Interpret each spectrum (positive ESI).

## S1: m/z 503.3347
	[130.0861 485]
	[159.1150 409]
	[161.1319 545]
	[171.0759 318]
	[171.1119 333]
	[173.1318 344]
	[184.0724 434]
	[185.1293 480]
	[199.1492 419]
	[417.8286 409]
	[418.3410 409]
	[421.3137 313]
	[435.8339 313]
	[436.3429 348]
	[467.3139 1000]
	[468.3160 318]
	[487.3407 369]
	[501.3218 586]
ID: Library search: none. Formula: undetermined. Precursor loses 2 H2O to 467.3139. By mass alone: 173.1318 C13H17+, 161.1319 C12H17+, 130.0861 C6H12NO2+. Elutes at 5.5 min.

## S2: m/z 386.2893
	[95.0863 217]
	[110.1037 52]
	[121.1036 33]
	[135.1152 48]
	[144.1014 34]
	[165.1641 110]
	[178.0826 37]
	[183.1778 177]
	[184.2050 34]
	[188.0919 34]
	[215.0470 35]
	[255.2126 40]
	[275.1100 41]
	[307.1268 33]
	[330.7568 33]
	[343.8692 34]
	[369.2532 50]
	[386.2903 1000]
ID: Tentative composition C21H40NO5+. Elutes at 5.5 min.

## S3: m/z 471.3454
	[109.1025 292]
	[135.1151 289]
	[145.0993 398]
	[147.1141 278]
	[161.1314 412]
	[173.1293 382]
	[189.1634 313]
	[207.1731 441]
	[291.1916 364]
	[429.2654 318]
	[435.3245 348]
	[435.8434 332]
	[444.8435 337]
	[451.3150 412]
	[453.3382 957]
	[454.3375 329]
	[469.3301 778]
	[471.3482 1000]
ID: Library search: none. Formula: undetermined. Precursor loses 2 H2O to 435.3245. By mass alone: 161.1314 C12H17+. Elutes at 5.3 min.

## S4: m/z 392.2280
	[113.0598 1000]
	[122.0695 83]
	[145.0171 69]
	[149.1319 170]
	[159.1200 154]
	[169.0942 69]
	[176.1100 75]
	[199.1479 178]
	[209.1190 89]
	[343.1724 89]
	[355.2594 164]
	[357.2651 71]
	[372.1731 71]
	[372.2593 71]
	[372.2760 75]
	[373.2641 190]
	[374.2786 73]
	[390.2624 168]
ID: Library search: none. Formula: undetermined. By mass alone: 149.1319 C11H17+, 113.0598 C6H9O2+. Elutes at 5.1 min.

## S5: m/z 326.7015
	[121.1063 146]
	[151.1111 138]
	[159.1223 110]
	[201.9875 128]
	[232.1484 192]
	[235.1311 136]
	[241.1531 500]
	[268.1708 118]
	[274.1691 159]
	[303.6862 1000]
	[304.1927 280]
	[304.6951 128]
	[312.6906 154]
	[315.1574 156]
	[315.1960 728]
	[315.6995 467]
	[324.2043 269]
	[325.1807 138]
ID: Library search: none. Formula: undetermined. Elutes at 5.4 min.

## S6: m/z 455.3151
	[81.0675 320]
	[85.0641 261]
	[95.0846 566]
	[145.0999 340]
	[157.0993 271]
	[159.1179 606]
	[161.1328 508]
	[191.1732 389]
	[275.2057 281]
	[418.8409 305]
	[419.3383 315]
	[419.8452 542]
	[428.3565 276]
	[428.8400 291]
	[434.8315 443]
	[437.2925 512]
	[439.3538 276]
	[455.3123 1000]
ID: Tentative composition C29H43O4+. Some main peaks are unassigned, so the spectrum may be mixed. Elutes at 5.3 min.

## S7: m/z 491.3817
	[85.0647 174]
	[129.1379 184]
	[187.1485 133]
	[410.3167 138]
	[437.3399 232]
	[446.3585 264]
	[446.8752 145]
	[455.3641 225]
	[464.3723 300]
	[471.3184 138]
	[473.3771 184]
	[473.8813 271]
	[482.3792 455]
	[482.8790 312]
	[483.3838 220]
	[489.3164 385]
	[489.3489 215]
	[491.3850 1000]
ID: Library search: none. Formula: undetermined. Precursor loses CH3NO to 446.3585. By mass alone: 129.1379 C7H17N2+, 85.0647 C5H9O+. Elutes at 5.0 min.

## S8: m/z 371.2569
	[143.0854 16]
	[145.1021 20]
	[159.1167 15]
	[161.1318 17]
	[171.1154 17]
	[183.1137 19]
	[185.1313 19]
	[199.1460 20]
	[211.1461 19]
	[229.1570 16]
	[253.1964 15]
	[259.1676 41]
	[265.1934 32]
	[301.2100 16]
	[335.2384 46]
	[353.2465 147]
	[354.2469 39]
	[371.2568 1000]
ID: Ion C24H35O3+, likely [M+H-2H2O]+ of C24H38O5; structure open. Class: Steroids and steroid derivatives. (p = 0.80). Elutes at 5.2 min.
Peak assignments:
143.0854 C11H11+
159.1167 C12H15+
161.1318 C12H17+
171.1154 C13H15+
185.1313 C14H17+ loss of C10H18O3
199.1460 C15H19+ loss of C9H16O3
211.1461 C16H19+ loss of C8H16O3
229.1570 C16H21O+ loss of C8H14O2
259.1676 C17H23O2+ loss of C7H12O
265.1934 C20H25+ loss of C4H10O3
353.2465 C24H33O2+ loss of H2O
371.2568 precursor

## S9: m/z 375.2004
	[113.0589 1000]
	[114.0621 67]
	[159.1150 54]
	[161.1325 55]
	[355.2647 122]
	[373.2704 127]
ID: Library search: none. Formula candidates: C18H31O8+ 0.22. By mass alone: 161.1325 C12H17+. Elutes at 5.1 min.

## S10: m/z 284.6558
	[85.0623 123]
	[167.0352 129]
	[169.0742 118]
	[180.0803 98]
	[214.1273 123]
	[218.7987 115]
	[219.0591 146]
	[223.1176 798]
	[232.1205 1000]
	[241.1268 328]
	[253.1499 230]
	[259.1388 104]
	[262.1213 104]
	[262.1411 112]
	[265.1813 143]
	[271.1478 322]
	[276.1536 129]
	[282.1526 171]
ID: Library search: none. Formula: undetermined. Elutes at 5.2 min.

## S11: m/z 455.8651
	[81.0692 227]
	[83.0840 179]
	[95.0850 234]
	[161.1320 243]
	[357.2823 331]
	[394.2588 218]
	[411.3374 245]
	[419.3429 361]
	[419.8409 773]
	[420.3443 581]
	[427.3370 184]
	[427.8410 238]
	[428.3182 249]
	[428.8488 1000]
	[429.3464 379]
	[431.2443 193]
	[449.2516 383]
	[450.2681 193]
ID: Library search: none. Formula: undetermined. By mass alone: 161.1320 C12H17+, 95.0850 C7H11+, 81.0692 C6H9+. Elutes at 5.5 min.

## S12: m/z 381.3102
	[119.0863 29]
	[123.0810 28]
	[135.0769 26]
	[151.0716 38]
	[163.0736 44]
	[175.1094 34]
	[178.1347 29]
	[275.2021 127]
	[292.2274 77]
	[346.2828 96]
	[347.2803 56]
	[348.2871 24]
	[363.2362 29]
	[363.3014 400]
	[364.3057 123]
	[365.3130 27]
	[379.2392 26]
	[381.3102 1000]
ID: Tentative composition C22H41N2O3+. A better scan would help confirm this. Elutes at 5.2 min.

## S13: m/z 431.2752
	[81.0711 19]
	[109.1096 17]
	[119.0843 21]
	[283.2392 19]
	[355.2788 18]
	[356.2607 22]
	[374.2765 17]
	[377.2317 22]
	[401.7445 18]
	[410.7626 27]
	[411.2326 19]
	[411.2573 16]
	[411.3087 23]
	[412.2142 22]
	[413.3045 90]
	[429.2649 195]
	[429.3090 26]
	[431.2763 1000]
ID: Tentative composition C24H40NaO5+. A better scan would help confirm this. Elutes at 5.3 min.

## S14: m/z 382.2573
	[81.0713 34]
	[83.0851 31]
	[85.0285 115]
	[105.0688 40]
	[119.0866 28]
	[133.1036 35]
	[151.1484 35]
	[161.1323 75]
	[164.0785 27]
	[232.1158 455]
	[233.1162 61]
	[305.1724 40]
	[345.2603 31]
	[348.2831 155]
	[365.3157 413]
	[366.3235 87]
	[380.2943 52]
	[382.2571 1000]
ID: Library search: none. Formula: undetermined. By mass alone: 161.1323 C12H17+, 105.0688 C8H9+, 85.0285 C4H5O2+, 83.0851 C6H11+. Elutes at 4.9 min.

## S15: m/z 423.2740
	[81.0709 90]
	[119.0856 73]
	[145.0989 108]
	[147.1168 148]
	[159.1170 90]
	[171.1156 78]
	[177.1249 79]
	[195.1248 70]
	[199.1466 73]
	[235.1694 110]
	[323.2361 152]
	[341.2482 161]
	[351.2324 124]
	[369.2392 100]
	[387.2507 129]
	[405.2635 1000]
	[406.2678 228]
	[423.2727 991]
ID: Ion C24H39O6+, likely [M+H]+ of C24H38O6; structure open. (p = 0.86). Elutes at 5.1 min.
Peak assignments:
119.0856 C9H11+
147.1168 C11H15+
159.1170 C12H15+
171.1156 C13H15+
199.1466 C15H19+
235.1694 C15H23O2+ loss of C9H16O4
323.2361 C23H31O+ loss of CH8O5
369.2392 C24H33O3+ loss of 3 H2O
387.2507 C24H35O4+ loss of 2 H2O
405.2635 C24H37O5+ loss of H2O
423.2727 precursor

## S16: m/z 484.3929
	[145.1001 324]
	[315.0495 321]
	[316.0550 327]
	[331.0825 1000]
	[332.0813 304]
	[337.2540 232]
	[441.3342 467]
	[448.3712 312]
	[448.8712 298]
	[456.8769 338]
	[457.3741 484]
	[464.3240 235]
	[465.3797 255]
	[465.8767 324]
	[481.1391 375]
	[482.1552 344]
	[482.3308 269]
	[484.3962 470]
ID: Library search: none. Formula: undetermined. Precursor loses 2 H2O to 448.3712. By mass alone: 145.1001 C11H13+. Elutes at 5.2 min.

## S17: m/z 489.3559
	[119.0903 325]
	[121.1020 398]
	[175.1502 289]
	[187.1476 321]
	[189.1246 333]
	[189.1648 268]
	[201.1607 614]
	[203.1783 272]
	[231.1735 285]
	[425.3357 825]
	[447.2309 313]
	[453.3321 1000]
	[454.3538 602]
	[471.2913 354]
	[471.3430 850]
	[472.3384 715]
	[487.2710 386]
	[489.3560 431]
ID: Ion formula C30H49O5+; adduct and structure open. Some main peaks are unassigned, so the spectrum may be mixed. Elutes at 5.5 min.

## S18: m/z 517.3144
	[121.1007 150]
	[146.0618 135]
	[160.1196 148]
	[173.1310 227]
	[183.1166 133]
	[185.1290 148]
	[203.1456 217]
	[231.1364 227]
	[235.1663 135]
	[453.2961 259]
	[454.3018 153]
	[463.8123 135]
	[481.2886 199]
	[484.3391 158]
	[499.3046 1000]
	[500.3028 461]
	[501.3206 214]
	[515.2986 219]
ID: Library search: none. Formula: undetermined. Precursor loses H2O to 499.3046, CH2O2 + H2O to 453.2961. By mass alone: 173.1310 C13H17+, 121.1007 C9H13+. Elutes at 5.0 min.

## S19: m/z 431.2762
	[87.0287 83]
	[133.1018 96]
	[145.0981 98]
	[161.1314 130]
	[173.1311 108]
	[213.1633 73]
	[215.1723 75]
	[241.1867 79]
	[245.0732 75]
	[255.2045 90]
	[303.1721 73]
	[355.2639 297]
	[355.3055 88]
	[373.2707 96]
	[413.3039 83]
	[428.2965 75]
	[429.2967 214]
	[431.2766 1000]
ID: Tentative composition C24H40NaO5+. A better scan would help confirm this. Elutes at 5.0 min.

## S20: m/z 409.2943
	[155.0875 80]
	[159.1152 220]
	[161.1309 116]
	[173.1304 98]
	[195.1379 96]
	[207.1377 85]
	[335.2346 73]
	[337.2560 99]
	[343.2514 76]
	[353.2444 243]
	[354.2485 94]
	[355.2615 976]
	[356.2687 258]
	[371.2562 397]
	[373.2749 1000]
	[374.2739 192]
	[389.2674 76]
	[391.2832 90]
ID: Ion formula C24H41O5+; adduct and structure open. Elutes at 5.1 min.

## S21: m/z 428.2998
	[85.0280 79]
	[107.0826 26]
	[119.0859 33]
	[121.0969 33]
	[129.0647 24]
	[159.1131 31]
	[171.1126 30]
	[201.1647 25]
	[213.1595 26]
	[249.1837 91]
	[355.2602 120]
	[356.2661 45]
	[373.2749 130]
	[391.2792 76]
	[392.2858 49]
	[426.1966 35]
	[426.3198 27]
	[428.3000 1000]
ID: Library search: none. Formula: undetermined. By mass alone: 129.0647 C5H9N2O2+, 85.0280 C4H5O2+. Elutes at 4.9 min.

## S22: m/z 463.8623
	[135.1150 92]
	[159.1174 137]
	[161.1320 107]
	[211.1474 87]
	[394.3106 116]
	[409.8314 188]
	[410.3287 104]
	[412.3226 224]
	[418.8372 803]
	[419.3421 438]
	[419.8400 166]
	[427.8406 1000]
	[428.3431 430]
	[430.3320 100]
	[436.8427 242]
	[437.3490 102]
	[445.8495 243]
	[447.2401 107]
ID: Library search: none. Formula: undetermined. Precursor loses H2O to 445.8495, 2 H2O to 427.8406, 3 H2O to 409.8314. By mass alone: 161.1320 C12H17+. Elutes at 4.9 min.

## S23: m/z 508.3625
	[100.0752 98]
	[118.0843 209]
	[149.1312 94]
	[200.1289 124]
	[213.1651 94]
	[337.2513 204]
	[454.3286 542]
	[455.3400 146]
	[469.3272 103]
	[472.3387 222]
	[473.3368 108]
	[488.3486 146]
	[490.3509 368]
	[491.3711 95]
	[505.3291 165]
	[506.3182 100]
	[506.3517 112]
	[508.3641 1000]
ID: Ion C29H50NO6+, likely [M+H]+ of C29H49NO6; structure open. Elutes at 5.0 min.

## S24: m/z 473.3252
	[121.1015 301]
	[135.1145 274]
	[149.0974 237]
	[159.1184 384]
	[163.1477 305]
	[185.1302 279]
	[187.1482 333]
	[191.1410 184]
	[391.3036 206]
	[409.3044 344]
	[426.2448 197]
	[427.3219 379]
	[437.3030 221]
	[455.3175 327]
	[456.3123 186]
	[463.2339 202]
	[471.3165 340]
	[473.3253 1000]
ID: Ion formula C29H45O5+; adduct and structure open. Elutes at 5.2 min.

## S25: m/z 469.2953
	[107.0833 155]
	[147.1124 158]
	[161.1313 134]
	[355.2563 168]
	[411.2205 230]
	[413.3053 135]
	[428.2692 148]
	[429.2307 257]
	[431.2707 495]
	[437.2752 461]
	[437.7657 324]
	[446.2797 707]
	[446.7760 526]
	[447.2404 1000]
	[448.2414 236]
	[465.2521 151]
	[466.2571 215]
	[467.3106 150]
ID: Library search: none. Formula: undetermined. By mass alone: 161.1313 C12H17+. Elutes at 4.9 min.

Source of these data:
Sample origin: Mus musculus
Acquired on: maXis
Preparation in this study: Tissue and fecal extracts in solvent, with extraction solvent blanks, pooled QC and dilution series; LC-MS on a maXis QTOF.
Material: feces
Treatment: Streptococcus with saline
Dataset: CalTech murine model autism study
